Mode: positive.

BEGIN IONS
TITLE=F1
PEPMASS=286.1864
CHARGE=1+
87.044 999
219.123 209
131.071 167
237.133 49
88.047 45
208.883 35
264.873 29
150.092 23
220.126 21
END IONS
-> Likely formula C11H24O7 ([M+NH4]+, ion C11H28NO7+). (p = 0.70). RT = 1.4 min.
Peaks:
237.133 C10H21O6+ (CH7NO lost)
219.123 C10H19O5+ (CH9NO2 lost)
131.071 C6H11O3+
87.044 C4H7O2+
Structure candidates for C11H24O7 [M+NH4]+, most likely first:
COC(O)COCCOCCOCCOCCO, p=15%
other, p=85%

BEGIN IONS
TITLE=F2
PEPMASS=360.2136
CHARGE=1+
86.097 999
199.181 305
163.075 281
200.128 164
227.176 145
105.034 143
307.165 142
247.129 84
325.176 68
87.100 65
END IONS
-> Likely formula C16H29N3O6 ([M+H]+, ion C16H30N3O6+). (p = 0.93). RT = 1.5 min.
Peaks:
325.176 C16H25N2O5+ (H2O + NH3 lost)
307.165 C16H23N2O4+ (2 H2O + NH3 lost)
247.129 C10H19N2O5+
227.176 C12H23N2O2+
200.128 C10H18NO3+
199.181 C11H23N2O+
163.075 C10H11O2+
105.034 C7H5O+
86.097 C5H12N+
Structure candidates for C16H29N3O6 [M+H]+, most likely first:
Leu-Leu-Asp, CC(C)CC(N)C(=O)NC(CC(C)C)C(=O)NC(CC(=O)O)C(=O)O, p=16%
other, p=84%

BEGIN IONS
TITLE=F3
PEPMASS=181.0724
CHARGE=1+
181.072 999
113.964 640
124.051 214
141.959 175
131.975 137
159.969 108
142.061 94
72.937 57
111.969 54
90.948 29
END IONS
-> Composition C7H9N4O2+; not identified further. RT = 1.1 min

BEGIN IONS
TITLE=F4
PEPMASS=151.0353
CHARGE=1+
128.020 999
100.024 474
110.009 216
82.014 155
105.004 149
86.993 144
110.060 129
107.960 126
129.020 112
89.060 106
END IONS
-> Likely magnesium adduct ion: MgC5H7N2O2+. (p = 0.79). RT = 1.1 min

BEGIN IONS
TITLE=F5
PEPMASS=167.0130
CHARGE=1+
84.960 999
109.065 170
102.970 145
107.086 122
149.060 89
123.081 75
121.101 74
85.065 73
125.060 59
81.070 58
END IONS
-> Likely calcium adduct ion: CaC5H7N2O2+. (p = 0.54). RT = 1.2 min

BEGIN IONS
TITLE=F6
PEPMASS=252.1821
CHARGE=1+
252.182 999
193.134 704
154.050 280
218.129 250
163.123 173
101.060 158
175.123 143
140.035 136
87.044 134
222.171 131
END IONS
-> Best ion formula, uncertain: C12H22N5O+. RT = 1.3 min

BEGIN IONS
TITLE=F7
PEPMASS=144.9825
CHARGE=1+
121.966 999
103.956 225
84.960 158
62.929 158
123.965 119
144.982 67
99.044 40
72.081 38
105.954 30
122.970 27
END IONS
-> Reads as inorganic or metal-containing ion. (p = 0.80). RT = 1.4 min

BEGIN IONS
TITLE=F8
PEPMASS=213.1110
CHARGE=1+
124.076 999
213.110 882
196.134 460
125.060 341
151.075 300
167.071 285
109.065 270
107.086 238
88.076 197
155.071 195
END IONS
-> Best ion formula, uncertain: C9H18NaO4+. This spectrum alone may not be enough to confirm it. RT = 1.1 min

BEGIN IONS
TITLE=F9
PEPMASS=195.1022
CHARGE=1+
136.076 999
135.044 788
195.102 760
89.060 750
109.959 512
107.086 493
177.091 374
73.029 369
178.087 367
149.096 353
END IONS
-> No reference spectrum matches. No confident formula. Mass differences fit H2O to 177.091, CH2O2 to 149.096. By mass alone: 149.096 C10H13O+, 136.076 C8H10NO+, 107.086 C8H11+, 89.060 C4H9O2+, 73.029 C3H5O2+. Possible markers: 136.076 (tyrosine immonium), 89.060 (polyethylene glycol unit). RT = 1.5 min

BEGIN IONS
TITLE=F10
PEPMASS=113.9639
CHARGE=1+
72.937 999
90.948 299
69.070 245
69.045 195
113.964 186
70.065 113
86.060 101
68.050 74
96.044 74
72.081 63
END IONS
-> Likely iron adduct ion: FeC2H4NO+. (p = 0.97). RT = 1.3 min

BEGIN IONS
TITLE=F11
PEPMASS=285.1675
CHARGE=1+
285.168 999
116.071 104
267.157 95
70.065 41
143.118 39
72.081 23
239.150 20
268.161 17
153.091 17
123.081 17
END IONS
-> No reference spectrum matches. Ranked ion formulas (unconfirmed): C11H21N6O3+ 0.89. If right, neutral C11H20N6O3, [M+H]+. Under C11H21N6O3+: fragments: 267.157 C11H19N6O2+, 143.118 C7H15N2O+, 116.071 C5H10NO2+, 72.081 C4H10N+, 70.065 C4H8N+. Mass differences fit H2O to 267.157. RT = 1.1 min

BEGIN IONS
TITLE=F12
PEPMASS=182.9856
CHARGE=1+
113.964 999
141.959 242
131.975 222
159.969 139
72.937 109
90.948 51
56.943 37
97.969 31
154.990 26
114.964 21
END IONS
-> Reads as inorganic or metal-containing ion. (p = 0.80). RT = 1.3 min

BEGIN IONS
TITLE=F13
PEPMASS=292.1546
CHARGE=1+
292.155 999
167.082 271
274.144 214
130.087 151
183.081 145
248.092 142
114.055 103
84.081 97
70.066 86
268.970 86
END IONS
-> Best ion formula, uncertain: C16H22NO4+. A better scan would help confirm this. (p = 0.85). RT = 1.3 min.
Peaks:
292.155 C16H22NO4+ precursor
274.144 C16H20NO3+ (H2O lost)
248.092 C13H14NO4+ (C3H8 lost)
183.081 C13H11O+
130.087 C6H12NO2+
114.055 C5H8NO2+
84.081 C5H10N+
70.066 C4H8N+

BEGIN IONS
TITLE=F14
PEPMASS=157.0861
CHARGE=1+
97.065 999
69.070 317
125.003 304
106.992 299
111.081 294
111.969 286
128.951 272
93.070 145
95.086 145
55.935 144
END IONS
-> Likely formula C8H12O3 ([M+H]+, ion C8H13O3+). (p = 0.75). RT = 1.4 min.
Peaks:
111.081 C7H11O+ (CH2O2 lost)
97.065 C6H9O+ (C2H4O2 lost)
95.086 C7H11+ (CH2O3 lost)
93.070 C7H9+ (CH2O2 + H2O lost)
69.070 C5H9+ (C3H4O3 lost)

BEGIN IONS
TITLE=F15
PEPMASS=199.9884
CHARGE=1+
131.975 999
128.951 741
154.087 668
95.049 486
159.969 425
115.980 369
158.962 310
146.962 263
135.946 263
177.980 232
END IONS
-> Reads as inorganic or metal-containing ion. A better scan would help confirm this. (p = 0.78). RT = 1.5 min

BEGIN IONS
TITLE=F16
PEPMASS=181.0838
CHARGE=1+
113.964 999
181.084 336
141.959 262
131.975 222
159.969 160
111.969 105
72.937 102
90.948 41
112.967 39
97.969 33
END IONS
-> Composition C8H14NaO3+; not identified further. Another ion of the same compound would help confirm this. Much of the strong signal is not assigned to this ion. RT = 1.2 min

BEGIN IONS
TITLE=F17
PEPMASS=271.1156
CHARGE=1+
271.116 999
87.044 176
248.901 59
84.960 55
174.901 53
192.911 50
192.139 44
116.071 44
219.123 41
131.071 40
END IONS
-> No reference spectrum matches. No confident formula. By mass alone: 131.071 C6H11O3+, 116.071 C5H10NO2+, 87.044 C4H7O2+. RT = 1.1 min

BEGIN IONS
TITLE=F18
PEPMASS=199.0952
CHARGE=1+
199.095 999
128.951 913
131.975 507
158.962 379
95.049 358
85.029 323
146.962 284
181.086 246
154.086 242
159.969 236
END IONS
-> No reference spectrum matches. No confident formula. By mass alone: 154.086 C8H12NO2+, 95.049 C6H7O+, 85.029 C4H5O2+. RT = 1.5 min

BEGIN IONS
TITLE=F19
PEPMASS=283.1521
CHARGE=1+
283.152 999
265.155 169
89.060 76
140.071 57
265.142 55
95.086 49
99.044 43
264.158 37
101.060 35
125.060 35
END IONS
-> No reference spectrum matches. No confident formula. Mass differences fit H2O to 265.142. By mass alone: 101.060 C5H9O2+, 99.044 C5H7O2+, 95.086 C7H11+, 89.060 C4H9O2+. Possible markers: 89.060 (polyethylene glycol unit). RT = 1.4 min

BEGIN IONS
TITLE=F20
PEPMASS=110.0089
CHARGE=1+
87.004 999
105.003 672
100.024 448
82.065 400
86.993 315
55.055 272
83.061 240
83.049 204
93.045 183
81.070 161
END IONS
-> Likely magnesium adduct ion: MgC3H4NO2+. (p = 0.79). RT = 1.4 min

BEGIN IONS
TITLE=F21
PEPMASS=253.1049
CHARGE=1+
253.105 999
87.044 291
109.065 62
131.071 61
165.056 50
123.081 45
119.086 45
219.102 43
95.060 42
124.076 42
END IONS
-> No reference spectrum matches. Ranked ion formulas (unconfirmed): C9H13N6O3+ 0.20. By mass alone: 131.071 C6H11O3+, 124.076 C7H10NO+, 123.081 C8H11O+, 109.065 C7H9O+, 95.060 C5H7N2+, 87.044 C4H7O2+. RT = 1.5 min

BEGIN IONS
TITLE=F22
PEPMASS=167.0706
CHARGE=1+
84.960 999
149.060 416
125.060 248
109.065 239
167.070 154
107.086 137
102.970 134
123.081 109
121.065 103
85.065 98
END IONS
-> Likely formula C9H10O3 ([M+H]+, ion C9H11O3+). (p = 0.85). RT = 1.2 min.
Peaks:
167.070 C9H11O3+ precursor
149.060 C9H9O2+ (H2O lost)
125.060 C7H9O2+ (C2H2O lost)
123.081 C8H11O+ (CO2 lost)
121.065 C8H9O+ (CH2O2 lost)
109.065 C7H9O+ (C2H2O2 lost)
85.065 C5H9O+ (C4H2O2 lost)
Structure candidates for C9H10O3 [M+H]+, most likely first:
3-phenyllactic acid, O=C(O)C(O)Cc1ccccc1, p=6%
3-[5-(hydroxymethyl)furan-2-yl]-2-methylprop-2-enal, CC(C=O)=Cc1ccc(CO)o1, p=4%
other, p=90%

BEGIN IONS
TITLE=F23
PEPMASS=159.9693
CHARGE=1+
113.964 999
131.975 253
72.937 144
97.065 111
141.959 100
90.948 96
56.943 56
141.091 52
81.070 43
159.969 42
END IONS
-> Reads as inorganic or metal-containing ion. (p = 0.80). RT = 1.4 min

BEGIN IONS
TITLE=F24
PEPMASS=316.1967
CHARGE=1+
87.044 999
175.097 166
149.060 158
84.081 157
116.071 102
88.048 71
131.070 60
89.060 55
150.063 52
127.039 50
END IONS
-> Best ion formula, uncertain: C12H30NO8+. Another ion of the same compound would help confirm this. (p = 0.52). RT = 1.3 min.
Peaks:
149.060 C9H9O2+
131.070 C6H11O3+
127.039 C6H7O3+
116.071 C5H10NO2+
89.060 C4H9O2+
87.044 C4H7O2+
84.081 C5H10N+

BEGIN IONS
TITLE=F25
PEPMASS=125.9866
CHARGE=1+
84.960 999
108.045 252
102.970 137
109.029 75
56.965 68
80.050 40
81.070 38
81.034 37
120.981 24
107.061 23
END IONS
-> Likely calcium adduct ion: CaC3H4NO2+. (p = 0.65). RT = 1.3 min

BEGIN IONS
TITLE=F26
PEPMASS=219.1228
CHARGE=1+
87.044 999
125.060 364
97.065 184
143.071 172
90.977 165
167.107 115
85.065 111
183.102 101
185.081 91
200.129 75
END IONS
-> Likely formula C10H18O5 ([M+H]+, ion C10H19O5+). (p = 0.88). RT = 1.4 min.
Peaks:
185.081 C9H13O4+ (CH6O lost)
183.102 C10H15O3+ (2 H2O lost)
143.071 C7H11O3+ (C3H8O2 lost)
125.060 C7H9O2+ (C3H10O3 lost)
97.065 C6H9O+
87.044 C4H7O2+
85.065 C5H9O+

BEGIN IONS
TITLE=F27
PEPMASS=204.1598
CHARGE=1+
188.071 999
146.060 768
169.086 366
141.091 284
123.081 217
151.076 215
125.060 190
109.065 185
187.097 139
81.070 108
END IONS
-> Best ion formula, uncertain: C10H22NO3+. Another ion of the same compound would help confirm this. Much of the strong signal is not assigned to this ion. RT = 1.2 min

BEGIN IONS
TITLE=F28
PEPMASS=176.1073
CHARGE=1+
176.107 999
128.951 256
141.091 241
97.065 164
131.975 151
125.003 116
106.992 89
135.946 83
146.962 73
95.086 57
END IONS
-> Best ion formula, uncertain: C11H14NO+. Another ion of the same compound would help confirm this. RT = 1.5 min

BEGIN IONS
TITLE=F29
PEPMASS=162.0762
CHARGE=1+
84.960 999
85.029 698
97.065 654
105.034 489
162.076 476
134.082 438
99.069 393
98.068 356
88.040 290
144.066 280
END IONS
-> Composition C6H12NO4+; not identified further. RT = 1.2 min

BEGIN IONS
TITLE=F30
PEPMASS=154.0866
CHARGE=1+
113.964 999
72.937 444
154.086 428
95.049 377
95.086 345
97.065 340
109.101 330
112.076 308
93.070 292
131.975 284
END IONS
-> Composition C8H12NO2+; not identified further. (p = 0.99). RT = 1.2 min.
Peaks:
154.086 C8H12NO2+ precursor
112.076 C6H10NO+ (C2H2O lost)
97.065 C6H9O+ (C2H3NO lost)
95.086 C7H11+ (CHNO2 lost)
95.049 C6H7O+ (C2H5NO lost)
93.070 C7H9+ (CH3NO2 lost)

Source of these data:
Sample origin: Homo sapiens
Mass spectrometer: Q Exactive
Study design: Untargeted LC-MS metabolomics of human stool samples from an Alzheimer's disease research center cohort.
Sample: material: stool
Dataset: U19 Stanford ADRC Samples
